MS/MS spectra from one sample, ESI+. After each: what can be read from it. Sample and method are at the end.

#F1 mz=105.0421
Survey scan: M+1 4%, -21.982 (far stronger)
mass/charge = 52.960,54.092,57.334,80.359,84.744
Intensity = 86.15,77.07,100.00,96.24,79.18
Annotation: Ion formula C4H6N2Na+; adduct and structure open. Another ion of the same compound would help confirm this. Much of the strong signal is not assigned to this ion. Retention 30.9 min. Energy setting: 53.

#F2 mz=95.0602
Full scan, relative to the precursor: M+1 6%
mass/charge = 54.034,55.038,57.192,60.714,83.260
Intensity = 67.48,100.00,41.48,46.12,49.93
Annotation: Ion formula C5H7N2+; adduct and structure open. Much of the strong signal is not assigned to this ion. Retention 30.9 min. Energy setting: 53.

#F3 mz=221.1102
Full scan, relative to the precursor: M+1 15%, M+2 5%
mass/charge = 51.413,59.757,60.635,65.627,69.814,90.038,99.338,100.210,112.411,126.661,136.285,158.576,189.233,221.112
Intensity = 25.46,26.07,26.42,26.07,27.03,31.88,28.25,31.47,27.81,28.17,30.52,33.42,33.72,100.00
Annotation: Ion formula C12H17N2S+; adduct and structure open. A better scan would help confirm this. Much of the strong signal is not assigned to this ion. Retention 30.9 min. Energy setting: 53.

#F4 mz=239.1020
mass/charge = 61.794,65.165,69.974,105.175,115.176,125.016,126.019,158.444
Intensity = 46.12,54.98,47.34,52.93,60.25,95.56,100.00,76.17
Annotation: Best ion formula, uncertain: C11H15N2O4+. Much of the strong signal is not assigned to this ion. Retention 30.9 min. Energy setting: 53.

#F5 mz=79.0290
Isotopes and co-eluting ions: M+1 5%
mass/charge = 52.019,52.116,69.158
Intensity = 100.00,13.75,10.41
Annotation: Likely formula C4H2N2 ([M+H]+, ion C4H3N2+). A better scan would help confirm this. Retention 30.9 min. Energy setting: 53.
Assigned peaks: 52.019 C3H2N+ (HCN lost)

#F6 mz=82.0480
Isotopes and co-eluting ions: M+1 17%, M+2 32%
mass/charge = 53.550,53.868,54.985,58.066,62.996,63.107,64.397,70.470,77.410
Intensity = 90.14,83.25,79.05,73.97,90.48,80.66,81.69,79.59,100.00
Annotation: Ion formula C4H5N2+; adduct and structure open. The selected precursor is its M+1 isotope peak. Retention 30.9 min. Energy setting: 53.

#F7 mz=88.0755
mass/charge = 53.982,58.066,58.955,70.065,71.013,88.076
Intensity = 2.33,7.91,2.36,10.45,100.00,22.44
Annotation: Likely formula C4H9NO ([M+H]+, ion C4H10NO+). Much of the strong signal is not assigned to this ion. The spectrum may be mixed. Retention 30.9 min. Energy setting: 53.

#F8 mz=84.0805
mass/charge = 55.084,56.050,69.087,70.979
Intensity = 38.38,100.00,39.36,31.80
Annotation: Likely formula C5H9N ([M+H]+, ion C5H10N+). The spectrum may be mixed. Retention 30.9 min. Energy setting: 53.

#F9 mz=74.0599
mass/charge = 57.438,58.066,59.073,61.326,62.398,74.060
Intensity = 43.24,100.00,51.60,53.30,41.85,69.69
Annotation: Ion formula C3H8NO+; adduct and structure open. The spectrum may be mixed. Retention 30.9 min. Energy setting: 53.

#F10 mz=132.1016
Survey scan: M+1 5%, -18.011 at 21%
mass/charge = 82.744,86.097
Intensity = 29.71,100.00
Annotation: Likely formula C6H13NO2 ([M+H]+, ion C6H14NO2+). Likely class: Carboxylic acids and derivatives. A better scan would help confirm this. Retention 31.0 min. Energy setting: 53.
Candidates for C6H13NO2 [M+H]+, with the chance of each: Isoleucine, CCC(C)C(N)C(=O)O (0.30) | Leucine, CC(C)CC(N)C(=O)O (0.12) | Norleucine, CCCCC(N)C(=O)O (0.08) | none of these (0.50)
Assigned peaks: 86.097 C5H12N+ (CH2O2 lost)

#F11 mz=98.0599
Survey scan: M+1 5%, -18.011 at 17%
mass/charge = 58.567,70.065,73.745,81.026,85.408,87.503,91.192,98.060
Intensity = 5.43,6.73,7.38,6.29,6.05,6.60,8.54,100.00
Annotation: Ion formula C5H8NO+; adduct and structure open. Retention 31.0 min. Energy setting: 53.

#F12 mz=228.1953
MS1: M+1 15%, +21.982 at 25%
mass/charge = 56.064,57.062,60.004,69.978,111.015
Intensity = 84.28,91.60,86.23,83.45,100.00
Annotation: Ion formula C13H26NO2+; adduct and structure open. Much of the strong signal is not assigned to this ion. Retention 31.0 min. Energy setting: 53.

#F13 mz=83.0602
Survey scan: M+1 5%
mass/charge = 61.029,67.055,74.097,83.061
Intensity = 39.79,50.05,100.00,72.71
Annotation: Ion formula C4H7N2+; adduct and structure open. A better scan would help confirm this. Much of the strong signal is not assigned to this ion. Retention 31.0 min. Energy setting: 53.

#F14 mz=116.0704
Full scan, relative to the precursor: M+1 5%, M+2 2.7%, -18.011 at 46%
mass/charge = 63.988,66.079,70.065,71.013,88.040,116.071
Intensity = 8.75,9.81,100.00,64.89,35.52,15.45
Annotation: Tentatively Proline, O=C(O)C1CCCN1 (C5H9NO2, [M+H]+). Likely class: Carboxylic acids and derivatives. Retention 31.0 min. Energy setting: 53.
Candidates for C5H9NO2 [M+H]+, with the chance of each: Proline, O=C(O)C1CCCN1 (0.59) | none of these (0.41)
Assigned peaks: 70.065 C4H8N+ (CH2O2 lost) | 71.013 C3H3O2+ (C2H7N lost) | 88.040 C3H6NO2+ (C2H4 lost) | 116.071 C5H10NO2+ (precursor)

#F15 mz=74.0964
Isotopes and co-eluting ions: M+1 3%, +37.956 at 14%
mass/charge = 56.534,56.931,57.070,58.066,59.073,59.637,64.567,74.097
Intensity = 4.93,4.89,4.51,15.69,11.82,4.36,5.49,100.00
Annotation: Likely formula C4H11N ([M+H]+, ion C4H12N+). Likely class: Organonitrogen compounds. Retention 31.0 min. Energy setting: 53.
Candidates, with the chance of each: Sec-Butylamine, CCC(C)N as [M+H]+ (0.30) | N,N-Dimethylethylamine, CCN(C)C as [M+H]+ (0.14) | N-Butylamine, CCCCN as [M+H]+ (0.11) | Isobutylamine, CC(C)CN as [M+H]+ (0.10) | Tetramethylammonium, C[N+](C)(C)C as [M]+ (0.09) | none of these (0.26)
Assigned peaks: 57.070 C4H9+ (NH3 lost) | 58.066 C3H8N+ (CH4 lost) | 74.097 C4H12N+ (precursor)

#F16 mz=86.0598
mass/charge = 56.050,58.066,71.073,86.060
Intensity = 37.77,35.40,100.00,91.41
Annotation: Likely formula C4H7NO ([M+H]+, ion C4H8NO+). Retention 31.0 min. Energy setting: 53.

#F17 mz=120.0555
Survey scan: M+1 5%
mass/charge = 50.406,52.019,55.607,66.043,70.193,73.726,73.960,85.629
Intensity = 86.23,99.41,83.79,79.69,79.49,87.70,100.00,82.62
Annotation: Best ion formula, uncertain: C6H6N3+. A better scan would help confirm this. Much of the strong signal is not assigned to this ion. Retention 31.1 min. Energy setting: 53.

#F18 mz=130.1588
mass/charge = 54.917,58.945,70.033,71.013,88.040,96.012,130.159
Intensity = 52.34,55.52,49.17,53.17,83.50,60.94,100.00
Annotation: Best ion formula, uncertain: C8H20N+. Much of the strong signal is not assigned to this ion. The spectrum may be mixed. Retention 31.1 min. Energy setting: 53.

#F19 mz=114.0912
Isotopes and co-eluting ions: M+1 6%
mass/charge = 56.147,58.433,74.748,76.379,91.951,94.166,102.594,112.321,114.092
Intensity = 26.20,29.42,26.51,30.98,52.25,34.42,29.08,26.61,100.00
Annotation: Best ion formula, uncertain: C6H12NO+. A better scan would help confirm this. Much of the strong signal is not assigned to this ion. Retention 31.1 min. Energy setting: 53.

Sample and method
Source: Rattus norvegicus
MS platform: Thermo Q Exactive Orbitrap
Study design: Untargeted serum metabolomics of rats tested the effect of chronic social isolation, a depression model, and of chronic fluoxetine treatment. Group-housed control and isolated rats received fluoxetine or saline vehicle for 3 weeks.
Sample: material: serum; health: control (group housed); time: 3 weeks treatment; dose: 15 mg/kg/day; treatment: fluoxetine
Title: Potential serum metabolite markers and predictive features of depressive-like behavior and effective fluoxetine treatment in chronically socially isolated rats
